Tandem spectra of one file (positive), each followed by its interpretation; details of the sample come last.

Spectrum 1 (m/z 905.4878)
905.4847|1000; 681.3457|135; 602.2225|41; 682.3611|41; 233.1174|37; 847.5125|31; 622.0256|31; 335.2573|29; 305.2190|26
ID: Ion formula probably C46H74NaO16+. A better scan would help confirm this. Eluted at 547 s.
Peak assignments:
905.4847 precursor
602.2225 C27H38O15+•
233.1174 C14H17O3+

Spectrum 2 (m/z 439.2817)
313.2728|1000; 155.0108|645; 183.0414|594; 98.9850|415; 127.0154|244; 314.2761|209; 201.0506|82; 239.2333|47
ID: Tentatively CCCCCCCCCCCCCCCC(=O)OCC(O)COP(=O)(O)OCC or a related isomer (C21H43O7P, [M+H]+). Class: Glycerophospholipids. Eluted at 565 s.
Chance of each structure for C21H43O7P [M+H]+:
CCCCCCCCCCCCCCCC(=O)OCC(O)COP(=O)(O)OCC, p=0.40
CCCCCCCCCCCCCCCC(=O)OCC(O)COP(=O)(OC)OC, p=0.07
not listed, p=0.53
Peak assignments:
313.2728 C19H37O3+
183.0414 C5H12O5P+
155.0108 C3H8O5P+
127.0154 C2H8O4P+
98.9850 H4O4P+

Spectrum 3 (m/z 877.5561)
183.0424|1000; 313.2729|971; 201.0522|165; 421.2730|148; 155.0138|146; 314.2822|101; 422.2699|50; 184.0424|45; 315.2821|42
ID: Tentatively CCCCCCCCCCCCCCCC(=O)OCC(O)COP(=O)(O)OCC or a related isomer (C21H43O7P, [2M+H]+). Class: Glycerophospholipids. This ion alone may not settle the call. Eluted at 567 s.
Peak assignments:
313.2729 C19H37O3+
201.0522 C5H14O6P+
183.0424 C5H12O5P+

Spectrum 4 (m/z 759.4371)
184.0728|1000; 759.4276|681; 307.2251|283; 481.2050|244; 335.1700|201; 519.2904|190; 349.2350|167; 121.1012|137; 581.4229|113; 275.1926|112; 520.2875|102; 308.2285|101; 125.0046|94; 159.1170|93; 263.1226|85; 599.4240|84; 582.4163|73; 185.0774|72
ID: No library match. Formula: undetermined. By mass alone: 159.1170 C12H15+, 121.1012 C9H13+. Eluted at 592 s.

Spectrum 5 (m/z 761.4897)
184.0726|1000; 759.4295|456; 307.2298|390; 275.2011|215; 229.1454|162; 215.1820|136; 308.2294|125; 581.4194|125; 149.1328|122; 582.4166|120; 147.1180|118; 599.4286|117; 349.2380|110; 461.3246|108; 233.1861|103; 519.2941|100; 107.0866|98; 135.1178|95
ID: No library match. Formula: undetermined. By mass alone: 149.1328 C11H17+. Eluted at 597 s.

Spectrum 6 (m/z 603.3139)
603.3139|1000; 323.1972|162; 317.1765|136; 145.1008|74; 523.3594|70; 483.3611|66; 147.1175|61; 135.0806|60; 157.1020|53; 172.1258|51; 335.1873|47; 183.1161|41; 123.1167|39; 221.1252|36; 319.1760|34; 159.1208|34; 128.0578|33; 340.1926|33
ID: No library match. Formula: undetermined. Precursor loses SO3 to 523.3594. By mass alone: 157.1020 C12H13+, 147.1175 C11H15+, 145.1008 C11H13+, 135.0806 C9H11O+, 123.1167 C9H15+. Eluted at 602 s.

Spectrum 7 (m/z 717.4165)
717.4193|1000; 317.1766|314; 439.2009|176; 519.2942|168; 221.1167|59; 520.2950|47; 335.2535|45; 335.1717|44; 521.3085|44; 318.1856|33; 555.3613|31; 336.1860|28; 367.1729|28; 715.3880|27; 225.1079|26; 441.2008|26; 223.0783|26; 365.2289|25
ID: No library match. Formula: undetermined. Eluted at 603 s.

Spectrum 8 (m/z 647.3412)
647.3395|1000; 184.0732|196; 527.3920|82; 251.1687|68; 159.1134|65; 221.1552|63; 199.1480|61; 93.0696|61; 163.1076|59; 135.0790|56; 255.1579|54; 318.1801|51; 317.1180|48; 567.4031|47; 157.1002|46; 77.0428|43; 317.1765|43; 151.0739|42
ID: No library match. Formula: undetermined. By mass alone: 163.1076 C6H15N2O3+, 93.0696 C7H9+. Eluted at 604 s.

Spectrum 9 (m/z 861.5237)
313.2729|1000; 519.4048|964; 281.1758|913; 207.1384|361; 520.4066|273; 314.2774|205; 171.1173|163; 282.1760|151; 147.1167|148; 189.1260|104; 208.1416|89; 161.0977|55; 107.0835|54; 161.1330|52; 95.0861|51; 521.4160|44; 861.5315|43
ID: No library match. Formula: undetermined. By mass alone: 171.1173 C13H15+, 161.1330 C12H17+, 147.1167 C11H15+, 95.0861 C7H11+. Eluted at 625 s.

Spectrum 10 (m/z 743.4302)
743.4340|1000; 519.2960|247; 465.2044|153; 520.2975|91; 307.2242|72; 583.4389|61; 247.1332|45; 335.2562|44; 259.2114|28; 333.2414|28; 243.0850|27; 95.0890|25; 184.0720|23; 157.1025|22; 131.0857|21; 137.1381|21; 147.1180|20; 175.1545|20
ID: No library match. Formula: undetermined. By mass alone: 131.0857 C10H11+. Eluted at 641 s.

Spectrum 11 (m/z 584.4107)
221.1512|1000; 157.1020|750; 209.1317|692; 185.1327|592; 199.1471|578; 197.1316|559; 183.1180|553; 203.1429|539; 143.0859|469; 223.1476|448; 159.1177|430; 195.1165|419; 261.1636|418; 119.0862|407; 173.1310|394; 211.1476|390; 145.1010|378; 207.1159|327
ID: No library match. Formula: undetermined. By mass alone: 157.1020 C12H13+, 145.1010 C11H13+, 143.0859 C11H11+, 119.0862 C9H11+. Eluted at 688 s.

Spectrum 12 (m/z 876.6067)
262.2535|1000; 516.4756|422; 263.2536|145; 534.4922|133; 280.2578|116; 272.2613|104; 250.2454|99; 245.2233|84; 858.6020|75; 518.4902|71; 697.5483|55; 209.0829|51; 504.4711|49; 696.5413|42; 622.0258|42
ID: A weak lead: Hex2Cer 34:2;O3, C46H85NO14, [M+H]+. A better scan would help confirm this. Eluted at 727 s.
Peak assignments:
697.5483 C37H77O11+
696.5413 C40H74NO8+
262.2535 C18H32N+

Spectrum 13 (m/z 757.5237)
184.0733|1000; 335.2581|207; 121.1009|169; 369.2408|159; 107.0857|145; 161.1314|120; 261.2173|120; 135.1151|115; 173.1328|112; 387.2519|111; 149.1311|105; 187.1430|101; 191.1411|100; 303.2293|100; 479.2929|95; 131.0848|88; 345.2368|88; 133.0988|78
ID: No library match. Formula: undetermined. By mass alone: 173.1328 C13H17+, 121.1009 C9H13+, 107.0857 C8H11+. Eluted at 771 s.

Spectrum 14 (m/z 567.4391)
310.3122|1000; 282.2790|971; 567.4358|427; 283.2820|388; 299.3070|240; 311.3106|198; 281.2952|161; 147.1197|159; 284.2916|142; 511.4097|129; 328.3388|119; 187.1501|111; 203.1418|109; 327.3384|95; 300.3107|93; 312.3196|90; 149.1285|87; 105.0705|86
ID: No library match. Formula: undetermined. By mass alone: 149.1285 C6H17N2O2+, 105.0705 C8H9+. Eluted at 808 s.

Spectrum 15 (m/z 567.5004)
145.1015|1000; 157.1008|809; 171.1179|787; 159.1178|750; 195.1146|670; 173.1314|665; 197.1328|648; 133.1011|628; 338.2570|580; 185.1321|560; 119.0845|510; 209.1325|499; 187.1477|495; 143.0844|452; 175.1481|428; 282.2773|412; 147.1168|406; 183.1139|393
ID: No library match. Formula: undetermined. By mass alone: 157.1008 C12H13+, 147.1168 C11H15+, 145.1015 C11H13+, 133.1011 C10H13+. Eluted at 872 s.

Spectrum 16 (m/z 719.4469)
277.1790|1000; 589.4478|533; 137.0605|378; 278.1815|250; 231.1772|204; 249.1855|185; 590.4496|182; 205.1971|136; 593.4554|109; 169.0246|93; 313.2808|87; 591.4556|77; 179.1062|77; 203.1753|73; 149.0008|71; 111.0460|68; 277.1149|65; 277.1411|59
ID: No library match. Formula: undetermined. By mass alone: 169.0246 C6H5N2O4+, 137.0605 C8H9O2+. Eluted at 888 s.

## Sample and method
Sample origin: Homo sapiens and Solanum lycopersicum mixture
Instrument: maXis
Material: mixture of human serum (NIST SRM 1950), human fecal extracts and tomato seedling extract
Serum percent: 25
Extract: 70/30 methanol/water, SPE Oasis HLB
Study: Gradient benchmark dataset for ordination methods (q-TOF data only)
